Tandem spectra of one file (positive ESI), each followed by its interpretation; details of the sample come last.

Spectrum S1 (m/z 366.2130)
93.0460|6%
95.0620|7%
110.0710|100% C5H8N3+
110.0946|9%
111.0756|11%
112.0742|6%
116.0699|9% C5H10NO2+
120.0805|22% C8H10N+
130.0669|8%
138.0639|7%
144.0809|15% C10H10N+
147.1151|9%
156.0801|8% C11H10N+
166.0636|6% C12H8N+
178.1335|67% C10H16N3+
179.1375|6%
188.0688|6%
191.0777|8% C5H11N4O4+
204.0906|6%
206.1284|9% C11H16N3O+
223.1552|78% C11H19N4O+
224.1586|11%
229.1533|8% C11H21N2O3+
251.1493|23% C12H19N4O2+
252.1512|6%
275.1161|7%
280.1304|6%
331.1338|6%
-> [M+H]+ of C17H27N5O4; a weak lead is CC(C)CC(NC(=O)C(N)Cc1cnc[nH]1)C(=O)N1CCCC1C(=O)O or something close to it. Retention time: 1.2 min.
Ranked candidates for C17H27N5O4 [M+H]+: CC(C)CC(NC(=O)C(N)Cc1cnc[nH]1)C(=O)N1CCCC1C(=O)O: 25%; CCC(C)C(NC(=O)C(N)Cc1cnc[nH]1)C(=O)N1CCCC1C(=O)O: 16%; not listed: 59%

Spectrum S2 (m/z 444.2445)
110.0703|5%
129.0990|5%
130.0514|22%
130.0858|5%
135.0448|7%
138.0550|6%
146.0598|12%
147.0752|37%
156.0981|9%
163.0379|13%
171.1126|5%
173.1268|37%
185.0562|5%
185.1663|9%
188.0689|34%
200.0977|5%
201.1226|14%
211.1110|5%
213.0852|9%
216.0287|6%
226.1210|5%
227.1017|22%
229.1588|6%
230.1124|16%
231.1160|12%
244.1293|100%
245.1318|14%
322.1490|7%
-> Fragments with one fitting formula: 147.0752 C5H11N2O3+, 138.0550 C7H8NO2+, 110.0703 C5H8N3+. Formula: undetermined. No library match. Retention time: 1.0 min.

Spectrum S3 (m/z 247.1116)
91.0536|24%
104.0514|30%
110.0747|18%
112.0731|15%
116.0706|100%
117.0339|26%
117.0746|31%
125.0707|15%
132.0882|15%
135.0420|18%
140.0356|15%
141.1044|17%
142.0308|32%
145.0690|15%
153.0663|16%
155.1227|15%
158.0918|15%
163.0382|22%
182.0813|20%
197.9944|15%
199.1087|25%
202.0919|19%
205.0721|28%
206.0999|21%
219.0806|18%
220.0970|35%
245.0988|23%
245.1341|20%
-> Neutral losses: C2H4 to 219.0806, CH4S to 199.1087. Fragments with one fitting formula: 116.0706 C5H10NO2+. Formula: undetermined. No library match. Retention time: 0.9 min.

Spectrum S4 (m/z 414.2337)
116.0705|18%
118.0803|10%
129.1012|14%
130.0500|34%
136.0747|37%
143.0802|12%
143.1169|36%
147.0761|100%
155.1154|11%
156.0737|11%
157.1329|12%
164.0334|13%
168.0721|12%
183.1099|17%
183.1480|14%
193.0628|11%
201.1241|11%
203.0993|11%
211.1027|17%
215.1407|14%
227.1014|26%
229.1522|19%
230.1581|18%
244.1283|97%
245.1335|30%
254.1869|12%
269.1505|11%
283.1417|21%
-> Fragments with one fitting formula: 130.0500 C5H8NO3+, 116.0705 C5H10NO2+. Formula: undetermined. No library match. Retention time: 1.3 min.

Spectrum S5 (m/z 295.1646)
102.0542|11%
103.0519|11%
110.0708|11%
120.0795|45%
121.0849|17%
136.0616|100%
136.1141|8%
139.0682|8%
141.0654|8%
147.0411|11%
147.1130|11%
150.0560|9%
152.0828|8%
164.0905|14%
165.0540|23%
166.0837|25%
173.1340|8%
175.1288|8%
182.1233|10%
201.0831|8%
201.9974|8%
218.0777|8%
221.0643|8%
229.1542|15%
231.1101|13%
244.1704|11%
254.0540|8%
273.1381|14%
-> Ion formula probably C15H23N2O4+. A better scan would help confirm this. Retention time: 1.3 min.

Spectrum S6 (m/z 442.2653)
110.0676|4%
116.0695|6% C5H10NO2+
127.0867|4% C6H11N2O+
129.0606|4%
130.0492|6% C5H8NO3+
133.0608|13% C4H9N2O3+
141.1008|4%
147.0749|24%
163.0383|7% C9H7O3+
169.1319|5%
171.0774|4%
173.1289|13% C8H17N2O2+
185.1641|12% C10H21N2O+
195.0799|4% C14H11O+
201.1220|7% C9H17N2O3+
212.1007|4%
213.0864|19% C9H13N2O4+
213.1205|6%
213.1632|4% C16H21+
214.0912|6%
229.1559|6%
230.1125|100% C9H16N3O4+
231.1160|8%
244.1292|29% C10H18N3O4+
245.1162|7%
328.1488|6% C14H22N3O6+
-> Likely formula C20H35N5O6 ([M+H]+, ion C20H36N5O6+). Retention time: 0.9 min.
Ranked candidates for C20H35N5O6 [M+H]+: CCC(C)C(N)C(=O)NC(C(=O)N1CCCC1C(=O)NC(CC(N)=O)C(=O)O)C(C)C (in silico): 8%; CC(C)CC(N)C(=O)NC(C(=O)N1CCCC1C(=O)NC(CC(N)=O)C(=O)O)C(C)C (in silico): 4%; not listed: 88%

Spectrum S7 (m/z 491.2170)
120.0804|33% C8H10N+
136.0364|12%
148.0597|15% C5H10NO4+
153.0510|10% C3H9N2O5+
165.0353|11% C7H7N3S+•
171.0767|30% C7H11N2O3+
173.0949|11% C12H13O+
176.0569|10% C9H8N2O2+•
182.0451|37% C8H8NO4+
183.0472|16%
183.1429|11%
186.1671|10%
215.1383|48% C10H19N2O3+
216.1476|14% C13H18N3+
217.1319|23% C13H17N2O+
229.1542|100% C11H21N2O3+
230.1590|10%
243.1337|21% C11H19N2O4+
244.1293|32% C10H18N3O4+
245.1244|17% C9H17N4O4+
246.0414|12% C9H12NO5S+
247.1284|13% C10H19N2O5+
263.0727|13% C14H15O3S+
279.1397|15% C16H23O2S+
341.1793|30%
342.1866|15% C12H28N3O8+
409.1994|10% C17H33N2O7S+
445.2165|14%
-> Likely formula C20H34N4O8S ([M+H]+, ion C20H35N4O8S+). Class: Polypeptides. A better scan would help confirm this. Retention time: 1.4 min.

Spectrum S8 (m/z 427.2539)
95.0610|18% C5H7N2+
98.0624|18%
110.0710|15% C5H8N3+
115.0536|16% C9H7+
126.0565|39%
143.0840|25%
147.0770|22% C5H11N2O3+
163.0395|17% C9H7O3+
171.0804|29% C12H11O+
183.1478|29% C10H19N2O+
184.1544|16%
185.0914|15% C8H13N2O3+
188.0719|41%
211.1444|39% C11H19N2O2+
212.1479|16%
215.1113|22%
216.2381|15%
217.1177|100% C9H17N2O4+
226.1199|20%
226.1588|20% C16H20N+
229.1594|16% C16H21O+
241.1282|20% C10H17N4O3+
244.1296|19% C10H18N3O4+
296.1318|16%
314.1683|75% C14H24N3O5+
315.1722|35%
362.1119|21%
369.9266|16%
-> Ion formula probably C20H35N4O6+. Retention time: 1.2 min.
Ranked candidates for C20H34N4O6 [M+H]+: CC(C)CC(N)C(=O)N1CCCC1C(=O)N1CCCC1C(=O)NC(C(=O)O)C(C)O (in silico): 6%; CCC(C)C(N)C(=O)N1CCCC1C(=O)N1CCCC1C(=O)NC(C(=O)O)C(C)O (in silico): 5%; not listed: 89%

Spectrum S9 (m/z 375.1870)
102.0536|28%
120.0808|29% C8H10N+
130.0480|94%
132.1014|37% C6H14NO2+
139.0487|26%
147.0755|60% C5H11N2O3+
155.0801|32% C7H11N2O2+
157.0598|41% C6H9N2O3+
159.0747|29%
171.0778|64% C10H9N3+•
175.1186|30% C6H15N4O2+
181.0603|97% C8H9N2O3+
183.1107|26%
189.0962|26%
197.1267|28% C10H17N2O2+
198.0879|36%
199.0692|66%
199.1780|28%
201.1172|35%
209.0528|26%
212.0908|35% C10H14NO4+
216.0984|100%
229.1193|26% C10H17N2O4+
243.1311|43%
244.0962|32% C14H14NO3+
263.1035|31% C13H15N2O4+
277.1159|48% C14H17N2O4+
294.1471|39%
-> Likely formula C15H26N4O7 ([M+H]+, ion C15H27N4O7+). A better scan would help confirm this. Retention time: 0.8 min.
Ranked candidates for C15H26N4O7 [M+H]+: Asn-Glu-Leu, CC(C)CC(NC(=O)C(CCC(=O)O)NC(=O)C(N)CC(N)=O)C(=O)O: 12%; Asn-Glu-Ile, CCC(C)C(NC(=O)C(CCC(=O)O)NC(=O)C(N)CC(N)=O)C(=O)O: 8%; not listed: 80%

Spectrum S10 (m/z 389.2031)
96.0431|46%
102.0572|53%
116.0707|39% C5H10NO2+
129.0661|77% C5H9N2O2+
129.1025|44% C6H13N2O+
130.0483|45%
132.1007|36% C6H14NO2+
143.1173|36% C7H15N2O+
147.0763|70% C5H11N2O3+
159.0918|34% C10H11N2+
167.0812|62% C8H11N2O2+
175.1104|32% C12H15O+
187.0723|40% C10H9N3O+•
188.0700|80% C11H10NO2+
195.0755|42% C9H11N2O3+
197.1284|54% C10H17N2O2+
205.0961|47% C11H13N2O2+
212.1015|61% C9H14N3O3+
212.1316|36% C14H16N2+•
213.0866|34% C9H13N2O4+
216.1166|36%
229.1555|33% C11H21N2O3+
230.1108|30%
230.1398|100% C14H18N2O+•
241.0885|31%
242.1454|44%
243.1359|88% C14H17N3O+•
302.1414|28%
-> Likely formula C16H28N4O7 ([M+H]+, ion C16H29N4O7+). A better scan would help confirm this. Retention time: 1.0 min.

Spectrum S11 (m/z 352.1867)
91.0527|5%
110.0709|9% C5H8N3+
116.0716|5%
117.0339|6% C8H5O+
119.0492|8% C8H7O+
120.0811|14% C8H10N+
129.0987|4%
135.0433|16% C8H7O2+
136.0748|100% C8H10NO+
137.0780|6%
145.0280|18% C9H5O2+
146.0605|6% C9H8NO+
159.0913|5% C10H11N2+
163.0383|73% C9H7O3+
188.0687|4%
189.0790|5%
189.1223|6% C8H17N2O3+
204.1353|6%
249.1597|9% C14H21N2O2+
250.1627|6%
-> Ion formula probably C17H26N3O5+. Retention time: 1.0 min.
Ranked candidates for C17H25N3O5 [M+H]+: Tyr-Leu-Gly, CC(C)CC(NC(=O)C(N)Cc1ccc(O)cc1)C(=O)NCC(=O)O: 23%; Tyr-Ala-Val, CC(NC(=O)C(N)Cc1ccc(O)cc1)C(=O)NC(C(=O)O)C(C)C: 7%; Tyr-Ile-Gly, CCC(C)C(NC(=O)C(N)Cc1ccc(O)cc1)C(=O)NCC(=O)O: 6%; Tyr-Val-Ala, CC(NC(=O)C(NC(=O)C(N)Cc1ccc(O)cc1)C(C)C)C(=O)O: 3%; Ala-Tyr-Val, CC(N)C(=O)NC(Cc1ccc(O)cc1)C(=O)NC(C(=O)O)C(C)C: 3%; not listed: 58%

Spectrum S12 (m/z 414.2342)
101.0714|11% C4H9N2O+
129.1025|10% C6H13N2O+
130.0489|15% C5H8NO3+
132.0669|12% C8H8N2+•
136.0742|17% C6H8N4+•
143.1178|29% C7H15N2O+
147.0757|42% C5H11N2O3+
155.0448|8% C6H7N2O3+
156.1048|10%
157.1314|8%
163.0375|17%
171.1481|10% C9H19N2O+
173.0941|9%
183.1482|8% C10H19N2O+
185.1236|8%
185.1655|10% C10H21N2O+
196.0638|11% C12H8N2O+•
199.1046|9% C4H15N4O5+
199.1440|8% C10H19N2O2+
203.0684|10%
203.1025|14% C8H15N2O4+
226.1181|10% C10H16N3O3+
227.1030|25% C10H15N2O4+
239.0785|9%
244.1281|100% C10H18N3O4+
245.1313|23%
256.1268|11% C11H18N3O4+
268.1286|8% C12H18N3O4+
-> Ion formula probably C18H32N5O6+. Retention time: 1.3 min.

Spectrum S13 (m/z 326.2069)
105.9761|8%
108.0532|6%
110.0721|12%
116.0708|31% C5H10NO2+
117.0615|5%
120.0805|13% C8H10N+
127.0512|6%
127.0858|11% C6H11N2O+
129.1036|12%
130.0855|7% C6H12NO2+
138.0539|8% C7H8NO2+
141.1021|7% C7H13N2O+
146.0691|5%
156.0775|12%
163.0472|7%
169.0948|10%
176.0850|5%
178.1484|5%
181.0993|5%
183.1495|17% C10H19N2O+
186.1235|26% C8H16N3O2+
192.1012|9% C11H14NO2+
195.0887|5%
213.1230|100% C10H17N2O3+
214.1276|17%
237.1058|5%
241.1346|5% C15H17N2O+
279.1365|6%
-> Ion formula probably C16H28N3O4+. Retention time: 0.8 min.
Ranked candidates for C16H27N3O4 [M+H]+: Ile-Pro-Pro, CCC(C)C(N)C(=O)N1CCCC1C(=O)N1CCCC1C(=O)O: 34%; Leu-Pro-Pro, CC(C)CC(N)C(=O)N1CCCC1C(=O)N1CCCC1C(=O)O: 8%; not listed: 58%

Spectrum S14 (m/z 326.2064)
98.0613|13%
103.9376|9%
107.0508|8%
110.0713|9% C5H8N3+
116.0704|32% C5H10NO2+
120.0839|14%
126.0569|17%
129.0996|10%
131.0860|13% C10H11+
139.0870|14% C7H11N2O+
146.0948|9%
154.0663|10%
159.0439|11% C10H7O2+
167.0913|10%
183.1455|18%
186.1237|12% C8H16N3O2+
190.1364|9%
199.0196|9%
201.1198|17%
207.0974|9%
210.0715|13%
211.1443|12% C11H19N2O2+
213.1228|100% C10H17N2O3+
215.1306|13% C14H17NO+•
222.1770|9%
226.1649|10%
281.1177|13%
312.1353|9%
-> Ion formula probably C16H28N3O4+. Retention time: 1.3 min.
Ranked candidates for C16H27N3O4 [M+H]+: Ile-Pro-Pro, CCC(C)C(N)C(=O)N1CCCC1C(=O)N1CCCC1C(=O)O: 39%; Leu-Pro-Pro, CC(C)CC(N)C(=O)N1CCCC1C(=O)N1CCCC1C(=O)O: 11%; not listed: 50%

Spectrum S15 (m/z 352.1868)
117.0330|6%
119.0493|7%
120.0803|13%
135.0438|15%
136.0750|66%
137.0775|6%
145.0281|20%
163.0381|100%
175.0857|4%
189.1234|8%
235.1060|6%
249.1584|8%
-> Fragments with one fitting formula: 120.0803 C8H10N+. Ranked ion formulas (unconfirmed): C17H26N3O5+ (score 0.30, explains 82%). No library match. Retention time: 1.1 min.

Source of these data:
Listed for the study as a whole: Homo sapiens, Rattus norvegicus
Instrument: maXis
Preparation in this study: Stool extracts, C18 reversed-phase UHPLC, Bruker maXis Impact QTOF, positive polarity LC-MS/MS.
Material: stool
Method: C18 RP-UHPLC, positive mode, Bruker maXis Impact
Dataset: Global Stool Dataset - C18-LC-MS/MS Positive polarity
